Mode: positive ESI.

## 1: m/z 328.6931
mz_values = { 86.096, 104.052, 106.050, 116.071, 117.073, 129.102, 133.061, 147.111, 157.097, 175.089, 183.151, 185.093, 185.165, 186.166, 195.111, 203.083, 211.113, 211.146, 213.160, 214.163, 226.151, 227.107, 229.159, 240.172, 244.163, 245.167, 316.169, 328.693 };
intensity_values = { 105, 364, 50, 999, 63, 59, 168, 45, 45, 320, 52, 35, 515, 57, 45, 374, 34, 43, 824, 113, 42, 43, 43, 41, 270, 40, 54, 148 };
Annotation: Low-mass fragments fit 116.071 C5H10NO2+, 86.096 C5H12N+. tR 121 s.

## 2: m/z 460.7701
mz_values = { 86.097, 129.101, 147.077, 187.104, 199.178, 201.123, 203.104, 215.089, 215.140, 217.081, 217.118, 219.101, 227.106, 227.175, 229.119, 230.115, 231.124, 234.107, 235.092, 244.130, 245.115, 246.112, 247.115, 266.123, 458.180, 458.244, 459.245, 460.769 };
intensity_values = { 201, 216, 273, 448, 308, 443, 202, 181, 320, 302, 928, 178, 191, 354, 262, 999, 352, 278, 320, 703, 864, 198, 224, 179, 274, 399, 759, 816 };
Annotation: Low-mass fragments fit 86.097 C5H12N+. Often a marker: 86.097 (leucine or isoleucine immonium); isomers are possible. tR 107 s.

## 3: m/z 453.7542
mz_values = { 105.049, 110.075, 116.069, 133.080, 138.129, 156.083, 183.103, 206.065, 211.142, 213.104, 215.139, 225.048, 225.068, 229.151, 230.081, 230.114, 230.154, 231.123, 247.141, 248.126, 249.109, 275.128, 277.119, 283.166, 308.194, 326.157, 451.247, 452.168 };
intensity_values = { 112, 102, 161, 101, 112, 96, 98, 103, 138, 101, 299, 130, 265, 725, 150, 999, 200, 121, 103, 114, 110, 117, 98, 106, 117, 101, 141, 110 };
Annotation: Low-mass fragments fit 138.129 C9H16N+, 116.069 C5H10NO2+. tR 221 s.

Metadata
Organism or sample type: Staphylococcus pasteuri
Acquired on: maXis
Material: bacterial culture supernatant extract
Medium: Tryptic Soy Broth
Extract: methanol
Setting: healthy human skin isolate
Study: Staphylococcus healthy skin isolates
Accession: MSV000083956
